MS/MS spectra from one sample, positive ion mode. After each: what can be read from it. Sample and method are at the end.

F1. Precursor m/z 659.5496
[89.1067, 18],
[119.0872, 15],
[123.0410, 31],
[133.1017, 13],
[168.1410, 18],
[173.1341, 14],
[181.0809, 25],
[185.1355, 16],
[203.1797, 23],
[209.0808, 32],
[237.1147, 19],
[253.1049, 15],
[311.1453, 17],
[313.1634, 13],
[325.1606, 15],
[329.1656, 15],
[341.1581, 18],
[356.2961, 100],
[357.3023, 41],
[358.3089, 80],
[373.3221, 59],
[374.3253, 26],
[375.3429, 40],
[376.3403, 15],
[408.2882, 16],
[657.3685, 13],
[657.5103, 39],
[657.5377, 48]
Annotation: Fragments with one fitting formula: 133.1017 C10H13+. Retention 10.3 min.

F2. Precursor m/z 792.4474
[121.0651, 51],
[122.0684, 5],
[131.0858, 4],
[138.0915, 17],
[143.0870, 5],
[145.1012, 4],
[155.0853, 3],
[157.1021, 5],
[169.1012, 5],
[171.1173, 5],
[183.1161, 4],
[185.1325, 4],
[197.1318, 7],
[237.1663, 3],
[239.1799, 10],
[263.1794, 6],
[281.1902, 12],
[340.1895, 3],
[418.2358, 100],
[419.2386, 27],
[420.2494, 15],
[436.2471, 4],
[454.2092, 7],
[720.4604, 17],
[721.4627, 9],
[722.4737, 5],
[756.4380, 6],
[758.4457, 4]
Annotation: Fragments with one fitting formula: 169.1012 C13H13+, 138.0915 C8H12NO+, 121.0651 C8H9O+. Retention 10.1 min.

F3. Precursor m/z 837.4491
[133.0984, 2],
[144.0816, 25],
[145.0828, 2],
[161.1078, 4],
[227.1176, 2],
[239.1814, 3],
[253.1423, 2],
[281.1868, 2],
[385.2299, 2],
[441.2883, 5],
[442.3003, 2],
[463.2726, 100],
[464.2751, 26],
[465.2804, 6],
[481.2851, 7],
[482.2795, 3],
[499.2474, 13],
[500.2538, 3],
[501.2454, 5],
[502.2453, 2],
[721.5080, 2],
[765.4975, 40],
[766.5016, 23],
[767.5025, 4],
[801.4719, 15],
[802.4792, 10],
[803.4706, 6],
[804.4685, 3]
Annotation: Mass differences fit HCl to 801.4719. Fragments with one fitting formula: 144.0816 C10H10N+. Retention 10.4 min.

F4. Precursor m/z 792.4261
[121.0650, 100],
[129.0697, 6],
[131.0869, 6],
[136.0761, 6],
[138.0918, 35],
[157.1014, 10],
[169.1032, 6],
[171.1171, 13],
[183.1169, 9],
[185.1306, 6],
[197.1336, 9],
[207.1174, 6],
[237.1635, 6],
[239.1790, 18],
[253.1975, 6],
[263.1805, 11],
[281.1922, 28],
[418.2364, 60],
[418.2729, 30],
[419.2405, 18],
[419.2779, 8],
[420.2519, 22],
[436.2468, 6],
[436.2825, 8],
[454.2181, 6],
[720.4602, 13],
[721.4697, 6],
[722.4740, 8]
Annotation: Fragments with one fitting formula: 171.1171 C13H15+, 157.1014 C12H13+, 138.0918 C8H12NO+, 136.0761 C8H10NO+, 129.0697 C10H9+, 121.0650 C8H9O+. Retention 10.1 min.

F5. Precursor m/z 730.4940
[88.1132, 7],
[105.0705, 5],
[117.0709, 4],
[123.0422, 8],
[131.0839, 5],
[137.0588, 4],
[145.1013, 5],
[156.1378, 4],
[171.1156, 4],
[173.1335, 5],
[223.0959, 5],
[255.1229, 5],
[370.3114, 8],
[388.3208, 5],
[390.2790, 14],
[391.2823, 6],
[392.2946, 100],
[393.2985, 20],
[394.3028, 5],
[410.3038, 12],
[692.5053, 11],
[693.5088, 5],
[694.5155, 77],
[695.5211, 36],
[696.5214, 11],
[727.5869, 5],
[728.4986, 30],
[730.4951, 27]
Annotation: Mass differences fit HCl to 694.5155. Fragments with one fitting formula: 173.1335 C13H17+, 105.0705 C8H9+. Retention 10.7 min.

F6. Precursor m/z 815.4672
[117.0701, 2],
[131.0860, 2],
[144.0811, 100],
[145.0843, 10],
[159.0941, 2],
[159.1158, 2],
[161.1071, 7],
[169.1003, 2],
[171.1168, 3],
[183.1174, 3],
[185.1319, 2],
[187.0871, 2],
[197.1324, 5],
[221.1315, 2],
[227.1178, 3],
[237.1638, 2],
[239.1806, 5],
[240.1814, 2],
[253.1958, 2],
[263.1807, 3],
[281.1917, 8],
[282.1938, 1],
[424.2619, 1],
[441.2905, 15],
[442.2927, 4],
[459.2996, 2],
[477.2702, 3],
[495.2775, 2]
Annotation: Fragments with one fitting formula: 161.1071 C10H13N2+, 144.0811 C10H10N+. Retention 10.4 min.

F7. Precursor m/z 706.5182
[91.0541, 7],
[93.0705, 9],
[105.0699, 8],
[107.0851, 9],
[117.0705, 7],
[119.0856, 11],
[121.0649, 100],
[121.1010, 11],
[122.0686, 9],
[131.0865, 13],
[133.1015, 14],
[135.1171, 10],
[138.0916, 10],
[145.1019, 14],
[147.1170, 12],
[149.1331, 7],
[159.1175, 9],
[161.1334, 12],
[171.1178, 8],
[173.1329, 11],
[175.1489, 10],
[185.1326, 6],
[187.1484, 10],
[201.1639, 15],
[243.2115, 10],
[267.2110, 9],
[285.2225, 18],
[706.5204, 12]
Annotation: Formula candidates: C41H73NO6P+ 0.68. Under C41H73NO6P+: assigned ions: 285.2225 C20H29O+, 267.2110 C20H27+, 243.2115 C18H27+, 201.1639 C15H21+, 187.1484 C14H19+, 185.1326 C14H17+, 175.1489 C13H19+, 173.1329 C13H17+, 171.1178 C13H15+, 161.1334 C12H17+, 159.1175 C12H15+, 149.1331 C11H17+, 147.1170 C11H15+, 145.1019 C11H13+, 138.0916 C8H12NO+, 135.1171 C10H15+, 133.1015 C10H13+, 131.0865 C10H11+, 121.1010 C9H13+, 121.0649 C8H9O+, 119.0856 C9H11+, 117.0705 C9H9+, 107.0851 C8H11+, 105.0699 C8H9+, 93.0705 C7H9+, 91.0541 C7H7+. Retention 10.6 min.

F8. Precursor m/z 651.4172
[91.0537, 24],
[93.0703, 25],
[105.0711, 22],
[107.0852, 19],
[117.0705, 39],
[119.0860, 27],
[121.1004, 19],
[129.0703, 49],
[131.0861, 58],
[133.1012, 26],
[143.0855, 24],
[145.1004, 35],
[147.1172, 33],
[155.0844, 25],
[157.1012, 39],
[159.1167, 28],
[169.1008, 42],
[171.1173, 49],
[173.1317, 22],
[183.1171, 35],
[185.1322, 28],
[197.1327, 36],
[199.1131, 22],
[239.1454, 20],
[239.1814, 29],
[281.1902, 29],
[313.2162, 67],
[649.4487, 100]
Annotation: Fragments with one fitting formula: 171.1173 C13H15+, 169.1008 C13H13+, 159.1167 C12H15+, 157.1012 C12H13+, 147.1172 C11H15+, 143.0855 C11H11+, 133.1012 C10H13+, 131.0861 C10H11+, 129.0703 C10H9+, 119.0860 C9H11+, 117.0705 C9H9+, 107.0852 C8H11+, 93.0703 C7H9+, 91.0537 C7H7+. Retention 10.1 min.

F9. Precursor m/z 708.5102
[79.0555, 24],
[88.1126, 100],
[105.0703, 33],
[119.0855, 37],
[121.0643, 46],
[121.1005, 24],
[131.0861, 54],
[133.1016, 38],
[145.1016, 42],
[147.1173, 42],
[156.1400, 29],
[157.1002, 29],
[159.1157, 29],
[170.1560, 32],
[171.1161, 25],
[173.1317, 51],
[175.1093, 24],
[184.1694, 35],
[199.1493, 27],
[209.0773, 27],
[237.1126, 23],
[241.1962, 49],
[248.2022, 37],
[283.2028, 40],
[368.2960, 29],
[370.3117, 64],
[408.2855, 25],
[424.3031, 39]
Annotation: Fragments with one fitting formula: 147.1173 C11H15+, 145.1016 C11H13+, 133.1016 C10H13+, 131.0861 C10H11+, 119.0855 C9H11+, 105.0703 C8H9+, 88.1126 C5H14N+. Retention 10.7 min.

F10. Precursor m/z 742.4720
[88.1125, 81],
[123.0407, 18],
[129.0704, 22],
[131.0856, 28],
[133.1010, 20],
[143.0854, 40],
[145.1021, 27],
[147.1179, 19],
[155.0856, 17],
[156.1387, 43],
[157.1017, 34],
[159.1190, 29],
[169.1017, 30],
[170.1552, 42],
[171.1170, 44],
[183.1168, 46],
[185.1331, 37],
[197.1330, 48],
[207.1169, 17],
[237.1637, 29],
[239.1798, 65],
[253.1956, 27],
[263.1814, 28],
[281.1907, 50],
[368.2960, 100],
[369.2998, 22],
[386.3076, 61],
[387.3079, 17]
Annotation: Fragments with one fitting formula: 171.1170 C13H15+, 169.1017 C13H13+, 157.1017 C12H13+, 156.1387 C9H18NO+, 155.0856 C12H11+, 147.1179 C11H15+, 145.1021 C11H13+, 143.0854 C11H11+, 133.1010 C10H13+, 131.0856 C10H11+, 129.0704 C10H9+, 88.1125 C5H14N+. Retention 10.5 min.

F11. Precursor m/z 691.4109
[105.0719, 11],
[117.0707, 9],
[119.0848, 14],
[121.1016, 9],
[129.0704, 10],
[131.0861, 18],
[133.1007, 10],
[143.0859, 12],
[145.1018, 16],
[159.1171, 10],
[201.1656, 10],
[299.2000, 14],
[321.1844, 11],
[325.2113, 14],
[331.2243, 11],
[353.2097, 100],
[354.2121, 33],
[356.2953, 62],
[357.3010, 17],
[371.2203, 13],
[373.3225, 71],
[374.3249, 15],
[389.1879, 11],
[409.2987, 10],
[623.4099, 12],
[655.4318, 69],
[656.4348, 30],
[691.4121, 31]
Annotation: Fragments with one fitting formula: 159.1171 C12H15+, 145.1018 C11H13+, 143.0859 C11H11+, 131.0861 C10H11+, 129.0704 C10H9+, 121.1016 C9H13+, 117.0707 C9H9+. Retention 10.0 min.

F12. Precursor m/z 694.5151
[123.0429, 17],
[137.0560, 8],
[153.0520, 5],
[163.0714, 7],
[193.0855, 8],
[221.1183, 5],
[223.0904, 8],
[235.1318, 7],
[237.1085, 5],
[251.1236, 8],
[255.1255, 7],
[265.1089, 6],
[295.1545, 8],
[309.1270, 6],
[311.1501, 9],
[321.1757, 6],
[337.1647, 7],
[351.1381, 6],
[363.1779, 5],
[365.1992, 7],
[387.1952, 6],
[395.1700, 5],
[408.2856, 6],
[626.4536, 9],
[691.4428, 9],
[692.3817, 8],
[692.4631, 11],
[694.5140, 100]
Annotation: Mass differences fit C5H8 to 626.4536. Retention 10.3 min.

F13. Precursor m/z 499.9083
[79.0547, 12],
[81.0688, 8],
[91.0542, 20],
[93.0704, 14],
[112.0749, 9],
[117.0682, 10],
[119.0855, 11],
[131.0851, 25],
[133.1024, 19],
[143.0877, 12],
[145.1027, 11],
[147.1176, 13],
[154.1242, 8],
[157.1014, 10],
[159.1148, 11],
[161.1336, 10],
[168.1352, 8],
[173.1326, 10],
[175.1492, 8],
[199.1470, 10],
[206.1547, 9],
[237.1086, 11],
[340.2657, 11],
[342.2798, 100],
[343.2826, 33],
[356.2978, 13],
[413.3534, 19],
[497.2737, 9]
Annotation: Fragments with one fitting formula: 173.1326 C13H17+, 161.1336 C12H17+, 157.1014 C12H13+, 147.1176 C11H15+, 119.0855 C9H11+, 93.0704 C7H9+, 91.0542 C7H7+, 79.0547 C6H7+. Retention 12.2 min.

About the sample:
Mass spectrometer: maXis
Method: LC-MS/MS positive mode, maXis Q-ToF
Material: synthetic N-acyl amide mixture from C20:5 fatty acid
Run type: standard
Dataset: Synthetic mixtures of acyl amides
Keywords: acyl amides, lipid
